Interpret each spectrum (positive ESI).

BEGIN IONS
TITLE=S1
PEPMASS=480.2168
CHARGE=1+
305.1911 13
304.1856 100
303.1671 18
302.1718 9 C18H24NO3+
288.2016 8
287.2015 8 C19H27O2+
190.0571 9
188.0883 8
175.1027 7
175.0404 8
123.0406 11
120.0832 7
85.0886 7
70.0744 7
END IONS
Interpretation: Best ion formula, uncertain: C24H34NO9+. A better scan would help confirm this. Confidence 0.78. RT 585 s. Energy setting: 20.

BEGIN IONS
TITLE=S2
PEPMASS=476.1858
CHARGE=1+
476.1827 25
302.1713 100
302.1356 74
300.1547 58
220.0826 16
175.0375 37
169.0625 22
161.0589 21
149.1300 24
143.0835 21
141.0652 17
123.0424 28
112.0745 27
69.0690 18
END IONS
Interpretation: Precursor loses C6H8O6 to 300.1547. By mass alone: 69.0690 C5H9+. Formula candidates: C29H27NNaO4+ (score 0.37, explains 100%). RT 585 s. Energy setting: 20.

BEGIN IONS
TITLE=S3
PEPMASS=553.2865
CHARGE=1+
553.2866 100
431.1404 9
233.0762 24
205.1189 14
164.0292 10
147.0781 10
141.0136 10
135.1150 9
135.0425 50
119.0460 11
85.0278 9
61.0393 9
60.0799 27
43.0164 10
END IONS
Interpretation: By mass alone: 60.0799 C3H10N+, 43.0164 C2H3O+. RT 585 s. Energy setting: 20.

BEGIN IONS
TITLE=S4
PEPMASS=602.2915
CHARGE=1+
283.2369 13
223.0971 7
222.0936 19
205.0871 14
204.0839 100
186.0740 33 C8H12NO4+
168.0636 22 C8H10NO3+
144.0634 22 C6H10NO3+
138.0529 76 C7H8NO2+
133.1009 14 C10H13+
126.0529 9 C6H8NO2+
110.1025 6
109.0271 12 C6H5O2+
84.0421 6 C4H6NO+
END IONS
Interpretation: Best ion formula, uncertain: C29H48NO10S+. Confidence 0.61. RT 585 s. Energy setting: 20.

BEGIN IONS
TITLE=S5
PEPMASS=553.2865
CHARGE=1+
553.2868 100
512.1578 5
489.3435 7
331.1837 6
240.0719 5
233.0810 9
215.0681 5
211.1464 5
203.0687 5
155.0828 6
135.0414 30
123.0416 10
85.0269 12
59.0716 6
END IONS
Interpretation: Unknown. RT 585 s. Energy setting: 20.

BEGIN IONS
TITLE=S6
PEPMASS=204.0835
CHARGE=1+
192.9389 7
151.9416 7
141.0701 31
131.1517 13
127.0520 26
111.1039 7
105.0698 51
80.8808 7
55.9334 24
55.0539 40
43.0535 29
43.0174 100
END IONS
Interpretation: By mass alone: 43.0535 C3H7+. Formula candidates: C8H14NO5+ (score 0.08, explains 54%). RT 585 s. Energy setting: 20.

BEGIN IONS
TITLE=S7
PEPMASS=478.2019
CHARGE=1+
304.1883 49 C18H26NO3+
303.1746 15
302.1700 100
302.1344 17
301.1579 9 C22H21O+
223.1672 8 C14H23O2+
217.0472 6 C12H9O4+
176.0400 8
175.0739 9 C11H11O2+
175.0373 21 C10H7O3+
164.1046 7 C10H14NO+
123.0420 45 C7H7O2+
112.0742 24 C6H10NO+
61.0387 9
END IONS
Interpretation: Best ion formula, uncertain: C24H32NO9+. Confidence 0.58. RT 585 s. Energy setting: 20.

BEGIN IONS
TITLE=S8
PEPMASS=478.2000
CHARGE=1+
304.1876 27 C18H26NO3+
303.1759 19
302.1722 100 C18H24NO3+
302.1342 18
223.1669 5 C14H23O2+
217.0851 4 C13H13O3+
179.1283 11 C8H19O4+
175.0357 12
164.1037 4
124.0452 5
123.0424 15 C7H7O2+
112.0746 13 C6H10NO+
86.0946 5 C5H12N+
69.0676 6
END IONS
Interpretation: Best ion formula, uncertain: C24H32NO9+. Confidence 0.58. RT 586 s. Energy setting: 20.

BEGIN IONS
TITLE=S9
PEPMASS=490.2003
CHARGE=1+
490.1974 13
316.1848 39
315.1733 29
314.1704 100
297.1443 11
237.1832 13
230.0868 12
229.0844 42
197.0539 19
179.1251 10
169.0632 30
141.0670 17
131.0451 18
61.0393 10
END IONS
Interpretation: Precursor loses C6H8O6 to 314.1704. Formula candidates: C20H32N3O11+ (score 0.14, explains 89%). RT 586 s. Energy setting: 20.

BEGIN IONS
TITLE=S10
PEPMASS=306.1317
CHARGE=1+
260.1294 8 C15H18NO3+
247.0952 10 C14H15O4+
200.1086 20
180.0990 29
146.0254 13
126.0198 9
122.0901 12
118.0277 13 C7H4NO+
107.0592 8
106.0638 14 C7H8N+
55.0534 100 C4H7+
55.0171 67 C3H3O+
43.0422 9
43.0176 32 C2H3O+
END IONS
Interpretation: Best ion formula, uncertain: C16H20NO5+. Confidence 0.60. RT 586 s. Energy setting: 20.

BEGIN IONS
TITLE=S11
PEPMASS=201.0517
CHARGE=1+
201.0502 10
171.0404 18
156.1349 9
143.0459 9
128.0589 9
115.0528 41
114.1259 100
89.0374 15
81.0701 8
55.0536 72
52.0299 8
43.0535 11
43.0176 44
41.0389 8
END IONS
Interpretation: The ion is C12H9O3+. A better scan would help confirm this. RT 586 s. Energy setting: 20.

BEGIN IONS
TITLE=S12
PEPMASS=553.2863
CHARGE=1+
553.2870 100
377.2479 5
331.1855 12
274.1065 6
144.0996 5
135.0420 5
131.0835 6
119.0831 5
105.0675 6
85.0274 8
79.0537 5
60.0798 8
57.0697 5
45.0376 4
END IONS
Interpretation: By mass alone: 60.0798 C3H10N+, 57.0697 C4H9+. RT 586 s. Energy setting: 20.

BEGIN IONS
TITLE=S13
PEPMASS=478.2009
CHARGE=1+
305.1897 3
304.1869 19 C18H26NO3+
303.1739 20
303.1354 3
302.1703 100
302.1361 8 C17H20NO4+
182.1445 3
180.1360 5 C11H18NO+
179.1293 3
175.0362 13 C10H7O3+
138.0892 6 C8H12NO+
136.0724 3
123.0425 21 C7H7O2+
112.0735 11 C6H10NO+
END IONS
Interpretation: Best ion formula, uncertain: C24H32NO9+. Confidence 0.58. RT 586 s. Energy setting: 20.

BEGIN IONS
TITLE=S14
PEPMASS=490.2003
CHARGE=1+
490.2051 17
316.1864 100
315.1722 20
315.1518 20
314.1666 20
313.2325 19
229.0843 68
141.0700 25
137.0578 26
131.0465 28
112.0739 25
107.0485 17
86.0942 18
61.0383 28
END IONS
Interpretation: Precursor loses C6H8O6 to 314.1666. By mass alone: 86.0942 C5H12N+. Formula candidates: C23H33NNaO9+ (score 0.16, explains 95%). RT 586 s. Energy setting: 20.

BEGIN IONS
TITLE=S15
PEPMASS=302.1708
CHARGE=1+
302.1709 94 C18H24NO3+ precursor
249.1475 92 C15H21O3+
231.1729 64 C16H23O+
221.1499 88 C14H21O2+
187.1068 66
175.1129 81 C12H15O+
170.0256 68
164.1042 69
133.1053 100
120.0837 64
95.0839 64 C7H11+
67.0525 81 C5H7+
55.0544 81 C4H7+
43.0175 84 C2H3O+
END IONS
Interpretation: Best ion formula, uncertain: C18H24NO3+. A better scan would help confirm this. Confidence 0.75. RT 587 s. Energy setting: 20.

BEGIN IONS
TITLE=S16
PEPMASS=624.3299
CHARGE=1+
624.3287 8 C32H50NO11+ precursor
449.3035 16
448.3000 100 C26H42NO5+
430.2892 6
412.2785 6
355.2577 10 C24H35O2+
338.2537 8
337.2488 16 C24H33O+
309.2541 29 C23H33+
227.1750 10
210.1377 6
149.1317 6 C11H17+
145.0998 32 C11H13+
93.0684 6 C7H9+
END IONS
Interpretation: Likely formula C32H49NO11 ([M+H]+, ion C32H50NO11+). A better scan would help confirm this. Confidence 0.84. RT 587 s. Energy setting: 20.
Chance of each structure for C32H49NO11 [M+H]+: CC(CCC(=O)NCC(=O)O)C1CCC2C3CCC4CC(OC(=O)C(O)C(O)C(O)C(O)C=O)CCC4(C)C3CC(=O)C12C (in silico): 0.10; CC(CCC(=O)NCC(=O)O)C1CCC2C3CCC4CC(OC5OC(C(=O)O)C(O)C(O)C5O)CCC4(C)C3CC(=O)C12C (in silico): 0.03; other: 0.87

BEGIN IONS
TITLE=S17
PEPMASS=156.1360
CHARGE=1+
141.0678 48
107.9980 12
100.8549 12
74.0138 76
69.0740 69
55.0531 67 C4H7+
45.9396 12
44.0494 80 C2H6N+
43.0173 100 C2H3O+
END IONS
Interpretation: Likely formula C9H17NO ([M+H]+, ion C9H18NO+). A better scan would help confirm this. Confidence 0.80. RT 587 s. Energy setting: 20.

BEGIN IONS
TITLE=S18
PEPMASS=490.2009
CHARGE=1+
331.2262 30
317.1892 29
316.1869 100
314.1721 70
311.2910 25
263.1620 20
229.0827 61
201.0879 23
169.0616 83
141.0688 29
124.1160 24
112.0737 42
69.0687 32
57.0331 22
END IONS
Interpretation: Precursor loses C6H8O6 to 314.1721. By mass alone: 69.0687 C5H9+, 57.0331 C3H5O+. RT 587 s. Energy setting: 20.

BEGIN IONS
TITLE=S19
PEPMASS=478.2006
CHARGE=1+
304.1866 10
303.1740 17
302.1712 100
302.1346 3
180.1345 3
179.1287 5 C8H19O4+
175.0374 5 C10H7O3+
171.0778 2
138.0902 6 C8H12NO+
123.0426 15 C7H7O2+
112.0738 9 C6H10NO+
END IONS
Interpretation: Best ion formula, uncertain: C24H32NO9+. Confidence 0.58. RT 587 s. Energy setting: 20.

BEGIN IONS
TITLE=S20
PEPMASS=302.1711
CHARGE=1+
302.1726 100 C18H24NO3+ precursor
283.1039 28
275.1370 23
255.2146 30
169.0636 25 C12H9O+
166.0851 21 C9H12NO2+
129.0707 27 C10H9+
123.0432 76 C7H7O2+
99.0778 25
88.0383 28 C3H6NO2+
66.0460 22
66.0311 23
45.0330 33 C2H5O+
43.0538 23 C3H7+
END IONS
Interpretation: Best ion formula, uncertain: C18H24NO3+. A better scan would help confirm this. Confidence 0.82. RT 587 s. Energy setting: 20.

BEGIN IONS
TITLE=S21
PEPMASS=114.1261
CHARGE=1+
104.0333 8
80.8837 8
79.9928 8
65.0384 36
63.0239 55
62.0137 39
55.9888 37
55.0531 47 C4H7+
53.0004 56
44.0491 78 C2H6N+
43.0540 100 C3H7+
41.0377 29 C3H5+
END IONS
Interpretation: Likely formula C7H15N ([M+H]+, ion C7H16N+). Confidence 0.86. RT 587 s. Energy setting: 20.

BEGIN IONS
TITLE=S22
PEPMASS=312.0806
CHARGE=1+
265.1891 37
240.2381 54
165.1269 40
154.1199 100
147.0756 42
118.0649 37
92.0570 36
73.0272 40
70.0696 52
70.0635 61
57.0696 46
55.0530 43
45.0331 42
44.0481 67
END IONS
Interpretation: The ion is C15H15NNaO5+. This ion alone may not settle the call. RT 588 s. Energy setting: 20.

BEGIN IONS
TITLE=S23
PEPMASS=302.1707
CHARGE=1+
302.1708 100 C18H24NO3+ precursor
274.2198 37
237.0958 36
221.1306 38 C17H17+
196.9676 37
143.0847 49 C11H11+
123.0423 73 C7H7O2+
115.0527 44 C9H7+
112.0750 41 C6H10NO+
107.0464 36
66.0457 49
55.0527 47 C4H7+
53.0367 58 C4H5+
43.0167 50 C2H3O+
END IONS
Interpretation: Best ion formula, uncertain: C18H24NO3+. A better scan would help confirm this. Confidence 0.76. RT 588 s. Energy setting: 20.

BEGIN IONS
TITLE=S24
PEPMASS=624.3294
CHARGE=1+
450.3077 7
449.3036 21
448.2989 100 C26H42NO5+
430.2907 9 C26H40NO4+
374.2702 6 C23H36NO3+
373.2679 7 C24H37O3+
355.2570 15
338.2503 7 C16H36NO6+
337.2436 6
310.2567 6
309.2533 19 C23H33+
237.1611 8 C18H21+
147.1151 12 C11H15+
145.0987 19 C11H13+
END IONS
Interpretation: Likely formula C32H49NO11 ([M+H]+, ion C32H50NO11+). Likely class: Steroids and steroid derivatives. A better scan would help confirm this. Confidence 0.85. RT 588 s. Energy setting: 20.
Chance of each structure for C32H49NO11 [M+H]+: CC(CCC(=O)NCC(=O)O)C1CCC2C3CCC4CC(OC(=O)C(O)C(O)C(O)C(O)C=O)CCC4(C)C3CC(=O)C12C (in silico): 0.10; CC(CCC(=O)NCC(=O)O)C1CCC2C3CCC4CC(OC5OC(C(=O)O)C(O)C(O)C5O)CCC4(C)C3CC(=O)C12C (in silico): 0.03; other: 0.87

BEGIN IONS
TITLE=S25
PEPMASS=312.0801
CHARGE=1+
312.0782 41
265.2496 22
208.0773 29
181.0848 22 C10H13O3+
165.1263 23
137.0971 22 C9H13O+
105.0685 22
79.0537 31 C6H7+
70.9548 22
70.0662 100 C4H8N+
57.0693 98 C4H9+
55.0555 27 C4H7+
45.0334 23 C2H5O+
43.0177 51 C2H3O+
END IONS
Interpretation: Likely formula C15H15NO5 ([M+Na]+, ion C15H15NNaO5+). This ion alone may not settle the call. Confidence 0.88. RT 588 s. Energy setting: 20.

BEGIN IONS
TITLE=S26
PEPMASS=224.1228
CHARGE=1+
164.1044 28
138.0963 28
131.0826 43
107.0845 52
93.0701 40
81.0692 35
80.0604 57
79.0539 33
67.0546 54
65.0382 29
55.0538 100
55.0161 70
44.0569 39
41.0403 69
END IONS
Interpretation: By mass alone: 93.0701 C7H9+, 67.0546 C5H7+, 55.0538 C4H7+, 55.0161 C3H3O+. RT 588 s. Energy setting: 20.

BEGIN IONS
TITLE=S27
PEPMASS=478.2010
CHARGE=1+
304.1872 9 C18H26NO3+
303.1745 20
302.1713 100 C18H24NO3+
302.1377 2
179.1285 6 C8H19O4+
123.0424 14 C7H7O2+
112.0744 7 C6H10NO+
84.0797 2
69.0685 3
END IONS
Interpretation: Best ion formula, uncertain: C24H32NO9+. Confidence 0.79. RT 588 s. Energy setting: 20.

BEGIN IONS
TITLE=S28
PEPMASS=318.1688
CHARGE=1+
229.0793 17
171.1156 18 C13H15+
169.0993 18 C13H13+
161.1316 24 C12H17+
147.9811 15
145.0279 15 C9H5O2+
144.0912 15
141.0711 20
131.0841 16 C10H11+
115.0522 23 C9H7+
112.0737 19 C6H10NO+
88.0392 28 C3H6NO2+
69.0689 31 C5H9+
55.0523 100 C4H7+
END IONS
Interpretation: Best ion formula, uncertain: C18H24NO4+. A better scan would help confirm this. Confidence 0.78. RT 589 s. Energy setting: 20.

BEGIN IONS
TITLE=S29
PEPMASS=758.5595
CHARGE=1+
758.5608 33 C42H81NO8P+ precursor
740.5142 6
688.0791 4
619.4125 8
617.5118 5 C39H69O5+
583.1647 5
569.1804 3
375.1043 5
362.9529 3
277.1351 3
184.0708 100 C5H15NO4P+
182.0881 5
124.9967 4
98.9825 4 H4O4P+
END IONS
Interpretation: Likely formula C42H80NO8P ([M+H]+, ion C42H81NO8P+). Confidence 0.85. RT 589 s. Energy setting: 20.

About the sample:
Sample origin: Homo sapiens
MS platform: Bruker TIMS tof MS
Preparation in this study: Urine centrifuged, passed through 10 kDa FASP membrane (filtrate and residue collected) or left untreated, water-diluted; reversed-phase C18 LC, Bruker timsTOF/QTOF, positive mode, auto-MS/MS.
Run details: material: urine; extract: FASP filtrate; factor: Metabolite peak Area; chromatography: Reversed phase; Bruker Intensity Solo 1.8 C18-2 (2.1 × 100 mm 1.8 μm 90 Å); sample source: Urine
Dataset: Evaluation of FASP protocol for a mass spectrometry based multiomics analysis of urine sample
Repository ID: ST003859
